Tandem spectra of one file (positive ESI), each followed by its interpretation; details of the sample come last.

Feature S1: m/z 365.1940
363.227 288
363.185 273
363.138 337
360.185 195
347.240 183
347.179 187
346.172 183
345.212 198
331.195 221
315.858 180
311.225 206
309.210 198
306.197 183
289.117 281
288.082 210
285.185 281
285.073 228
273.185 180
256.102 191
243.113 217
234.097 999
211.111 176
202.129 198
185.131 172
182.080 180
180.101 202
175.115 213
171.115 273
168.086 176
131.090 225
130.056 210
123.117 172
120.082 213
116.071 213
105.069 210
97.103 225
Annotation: Precursor loses C6H12O6 to 185.131. Fragments with one fitting formula: 123.117 C9H15+, 120.082 C8H10N+, 116.071 C5H10NO2+. No formula scored well. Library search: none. Retention time: 3.0 min.

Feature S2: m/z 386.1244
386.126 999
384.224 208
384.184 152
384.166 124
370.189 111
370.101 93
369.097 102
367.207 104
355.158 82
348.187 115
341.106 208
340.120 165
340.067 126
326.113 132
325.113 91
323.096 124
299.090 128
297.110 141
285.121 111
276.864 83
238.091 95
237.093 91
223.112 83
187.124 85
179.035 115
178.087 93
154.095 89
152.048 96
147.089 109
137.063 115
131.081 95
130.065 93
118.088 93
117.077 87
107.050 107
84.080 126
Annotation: Tentative composition C20H20NO7+. Retention time: 3.0 min.

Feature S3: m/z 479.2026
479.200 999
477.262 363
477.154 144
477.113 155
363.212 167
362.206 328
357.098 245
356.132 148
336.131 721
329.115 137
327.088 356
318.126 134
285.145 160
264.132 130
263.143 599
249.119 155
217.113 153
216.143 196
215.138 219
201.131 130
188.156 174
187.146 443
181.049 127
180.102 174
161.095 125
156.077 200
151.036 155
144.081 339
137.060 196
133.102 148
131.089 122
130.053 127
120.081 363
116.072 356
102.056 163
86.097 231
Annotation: Fragments with one fitting formula: 144.081 C10H10N+, 133.102 C10H13+, 120.081 C8H10N+, 86.097 C5H12N+. No formula scored well. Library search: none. Retention time: 3.0 min.

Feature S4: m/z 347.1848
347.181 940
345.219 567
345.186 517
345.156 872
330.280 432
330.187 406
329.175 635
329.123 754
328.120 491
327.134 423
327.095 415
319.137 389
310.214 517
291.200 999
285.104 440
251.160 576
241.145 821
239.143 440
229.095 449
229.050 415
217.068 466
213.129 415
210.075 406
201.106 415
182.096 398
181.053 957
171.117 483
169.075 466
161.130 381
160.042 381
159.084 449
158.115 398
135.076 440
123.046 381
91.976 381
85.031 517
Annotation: Tentative composition C20H27O5+. Much of the strong signal is not assigned to this ion. Retention time: 3.0 min.

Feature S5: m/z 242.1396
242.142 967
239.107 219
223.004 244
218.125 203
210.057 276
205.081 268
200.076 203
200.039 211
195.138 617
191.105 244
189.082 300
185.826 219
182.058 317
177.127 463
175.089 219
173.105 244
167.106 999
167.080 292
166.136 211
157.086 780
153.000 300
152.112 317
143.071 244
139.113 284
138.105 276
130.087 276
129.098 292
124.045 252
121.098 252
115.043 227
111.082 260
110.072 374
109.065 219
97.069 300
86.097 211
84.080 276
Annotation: Tentative composition C12H20NO4+. Retention time: 3.0 min.

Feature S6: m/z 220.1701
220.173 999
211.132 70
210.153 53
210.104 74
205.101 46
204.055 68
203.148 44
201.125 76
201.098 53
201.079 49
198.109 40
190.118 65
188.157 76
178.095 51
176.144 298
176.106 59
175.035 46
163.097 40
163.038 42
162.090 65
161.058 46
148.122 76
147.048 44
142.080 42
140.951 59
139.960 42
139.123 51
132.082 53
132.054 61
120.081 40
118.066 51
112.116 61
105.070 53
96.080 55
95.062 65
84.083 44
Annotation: Fragments with one fitting formula: 120.081 C8H10N+, 118.066 C8H8N+, 105.070 C8H9+. Ranked ion formulas (unconfirmed): C14H22NO+ 0.10. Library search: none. Retention time: 3.0 min.

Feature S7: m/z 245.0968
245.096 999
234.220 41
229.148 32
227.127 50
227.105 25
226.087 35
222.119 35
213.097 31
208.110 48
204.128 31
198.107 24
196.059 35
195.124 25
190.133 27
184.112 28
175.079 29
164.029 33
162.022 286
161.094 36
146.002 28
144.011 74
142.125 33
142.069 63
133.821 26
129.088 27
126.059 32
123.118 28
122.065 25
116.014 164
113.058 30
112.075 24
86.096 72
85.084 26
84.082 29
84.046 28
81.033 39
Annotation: Fragments with one fitting formula: 123.118 C9H15+, 86.096 C5H12N+, 84.082 C5H10N+. No formula scored well. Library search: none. Retention time: 3.1 min.

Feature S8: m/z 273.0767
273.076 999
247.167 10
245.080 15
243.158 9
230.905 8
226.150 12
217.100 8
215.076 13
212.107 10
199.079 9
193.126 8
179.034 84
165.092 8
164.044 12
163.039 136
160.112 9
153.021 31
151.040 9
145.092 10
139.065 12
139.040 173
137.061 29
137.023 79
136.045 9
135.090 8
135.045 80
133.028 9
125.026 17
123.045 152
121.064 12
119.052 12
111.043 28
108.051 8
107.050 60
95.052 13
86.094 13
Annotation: C15H13O5+; most likely C15H12O5 as [M+H]+. No structure assigned. Retention time: 3.1 min.
Candidates for C15H12O5 [M+H]+, with the chance of each: 0.09 BIDD:ER0071, O=C1c2c(O)cc(O)cc2OCC1c1ccc(O)cc1 | 0.06 6-Hydroxydihydrodaidzein, O=C1c2cc(O)c(O)cc2OCC1c1ccc(O)cc1 | 0.06 3',4',7-trihydroxyisoflavanone, O=C1c2ccc(O)cc2OCC1c1ccc(O)c(O)c1 | 0.05 5,7-dihydroxy-3-(4-hydroxyphenyl)-3,4-dihydrochromen-2-one, O=C1Oc2cc(O)cc(O)c2CC1c1ccc(O)cc1 | 0.03 6,7-dihydroxy-3-(4-hydroxyphenyl)-3,4-dihydrochromen-2-one, O=C1Oc2cc(O)c(O)cc2CC1c1ccc(O)cc1 | 0.71 something else
Fragment ions: 273.076: precursor | 179.034: C9H7O4+ loss of C6H6O | 163.039: C9H7O3+ | 151.040: C8H7O3+ | 137.061: C8H9O2+ | 137.023: C7H5O3+ | 135.045: C8H7O2+ | 123.045: C7H7O2+ | 121.064: C8H9O+ | 111.043: C6H7O2+ | 107.050: C7H7O+

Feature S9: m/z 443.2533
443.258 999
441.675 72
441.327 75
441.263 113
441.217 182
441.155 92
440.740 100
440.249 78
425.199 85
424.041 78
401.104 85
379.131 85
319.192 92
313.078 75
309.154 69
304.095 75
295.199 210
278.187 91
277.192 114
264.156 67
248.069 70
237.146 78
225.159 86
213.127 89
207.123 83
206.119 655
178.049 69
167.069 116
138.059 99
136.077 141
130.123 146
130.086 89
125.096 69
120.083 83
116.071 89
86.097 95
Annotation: Fragments with one fitting formula: 130.123 C7H16NO+, 116.071 C5H10NO2+, 86.097 C5H12N+. No formula scored well. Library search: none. Retention time: 3.3 min.

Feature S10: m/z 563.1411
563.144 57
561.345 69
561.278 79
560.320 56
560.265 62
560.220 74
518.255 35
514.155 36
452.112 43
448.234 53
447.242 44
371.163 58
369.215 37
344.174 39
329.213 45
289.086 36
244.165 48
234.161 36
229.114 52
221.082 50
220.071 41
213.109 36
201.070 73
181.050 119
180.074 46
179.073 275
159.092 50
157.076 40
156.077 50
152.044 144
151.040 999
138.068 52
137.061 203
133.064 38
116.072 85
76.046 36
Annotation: Fragments with one fitting formula: 159.092 C10H11N2+, 116.072 C5H10NO2+. No formula scored well. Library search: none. Retention time: 3.4 min.

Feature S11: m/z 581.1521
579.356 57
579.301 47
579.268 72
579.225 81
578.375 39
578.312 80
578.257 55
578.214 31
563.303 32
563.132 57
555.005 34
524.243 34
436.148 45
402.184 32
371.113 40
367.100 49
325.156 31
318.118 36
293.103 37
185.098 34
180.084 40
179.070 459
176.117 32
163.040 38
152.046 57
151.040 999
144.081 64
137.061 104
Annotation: Fragments with one fitting formula: 144.081 C10H10N+, 137.061 C8H9O2+. No formula scored well. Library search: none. Retention time: 3.4 min.

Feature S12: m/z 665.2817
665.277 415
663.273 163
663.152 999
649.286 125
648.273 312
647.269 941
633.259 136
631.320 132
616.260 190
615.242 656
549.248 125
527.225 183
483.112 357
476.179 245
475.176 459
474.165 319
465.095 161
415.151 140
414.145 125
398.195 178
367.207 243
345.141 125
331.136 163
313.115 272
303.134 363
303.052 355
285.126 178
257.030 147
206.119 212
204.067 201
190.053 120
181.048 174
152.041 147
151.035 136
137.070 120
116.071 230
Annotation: Precursor loses H2O to 647.269, CH4O to 633.259. Fragments with one fitting formula: 116.071 C5H10NO2+. No formula scored well. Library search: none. Retention time: 3.5 min.

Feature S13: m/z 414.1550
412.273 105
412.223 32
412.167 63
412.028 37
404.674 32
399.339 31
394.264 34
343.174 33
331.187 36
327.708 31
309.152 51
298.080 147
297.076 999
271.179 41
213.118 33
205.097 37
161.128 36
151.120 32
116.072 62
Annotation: Tentative composition C22H24NO7+. Retention time: 3.5 min.
Fragment ions: 297.076: C17H13O5+

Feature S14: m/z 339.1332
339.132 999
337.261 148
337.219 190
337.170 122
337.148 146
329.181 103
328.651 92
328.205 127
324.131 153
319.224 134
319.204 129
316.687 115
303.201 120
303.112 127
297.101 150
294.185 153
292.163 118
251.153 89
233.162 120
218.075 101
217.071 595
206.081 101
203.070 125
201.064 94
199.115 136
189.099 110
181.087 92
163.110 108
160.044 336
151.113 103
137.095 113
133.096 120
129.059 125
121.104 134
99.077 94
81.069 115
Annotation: The ion is C17H20N2NaO4+. This ion alone may not settle the call. Retention time: 3.5 min.

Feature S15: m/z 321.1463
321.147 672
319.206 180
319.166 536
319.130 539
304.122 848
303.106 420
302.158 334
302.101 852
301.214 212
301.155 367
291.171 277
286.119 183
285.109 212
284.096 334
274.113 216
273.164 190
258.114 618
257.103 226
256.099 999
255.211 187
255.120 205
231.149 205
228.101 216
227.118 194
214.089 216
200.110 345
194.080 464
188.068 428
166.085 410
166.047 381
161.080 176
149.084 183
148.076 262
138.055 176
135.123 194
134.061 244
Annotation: Tentative composition C16H21N2O5+. A better scan would help confirm this. Retention time: 3.6 min.

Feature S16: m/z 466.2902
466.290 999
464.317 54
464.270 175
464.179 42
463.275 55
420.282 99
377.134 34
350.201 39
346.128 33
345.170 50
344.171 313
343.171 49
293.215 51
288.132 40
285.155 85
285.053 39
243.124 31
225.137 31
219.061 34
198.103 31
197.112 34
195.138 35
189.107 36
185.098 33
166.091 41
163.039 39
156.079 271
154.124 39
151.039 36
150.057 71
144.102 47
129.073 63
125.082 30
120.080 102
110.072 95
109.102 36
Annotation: Fragments with one fitting formula: 154.124 C9H16NO+, 125.082 C5H9N4+, 120.080 C8H10N+, 109.102 C8H13+. No formula scored well. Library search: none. Retention time: 3.7 min.

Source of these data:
Source: Mus musculus
MS platform: maXis
Preparation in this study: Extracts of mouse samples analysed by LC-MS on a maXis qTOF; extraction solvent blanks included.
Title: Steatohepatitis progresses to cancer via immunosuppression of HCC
